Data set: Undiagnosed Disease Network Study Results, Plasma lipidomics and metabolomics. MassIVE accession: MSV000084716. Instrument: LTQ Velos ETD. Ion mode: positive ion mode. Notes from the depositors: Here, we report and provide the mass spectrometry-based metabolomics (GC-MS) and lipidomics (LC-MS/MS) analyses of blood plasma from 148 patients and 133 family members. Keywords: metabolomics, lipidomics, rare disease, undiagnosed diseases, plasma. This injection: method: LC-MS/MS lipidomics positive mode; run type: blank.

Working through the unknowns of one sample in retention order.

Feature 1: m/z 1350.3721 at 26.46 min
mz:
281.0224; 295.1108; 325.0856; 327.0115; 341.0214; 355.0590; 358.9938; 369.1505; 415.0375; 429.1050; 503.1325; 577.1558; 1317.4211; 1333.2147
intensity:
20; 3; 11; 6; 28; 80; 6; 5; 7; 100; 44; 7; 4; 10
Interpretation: Reads as siloxane background ion. This scan alone may not settle the call. (p = 0.93)

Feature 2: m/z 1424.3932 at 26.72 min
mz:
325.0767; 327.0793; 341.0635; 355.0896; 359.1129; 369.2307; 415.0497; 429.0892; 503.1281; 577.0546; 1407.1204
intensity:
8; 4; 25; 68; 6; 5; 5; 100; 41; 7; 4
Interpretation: Reads as siloxane background ion. This scan alone may not settle the call. (p = 0.93)

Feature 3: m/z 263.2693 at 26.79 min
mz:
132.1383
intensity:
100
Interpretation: Ion formula probably C14H35N2O2+. (p = 0.74).
Peaks: 132.1383 C7H18NO+
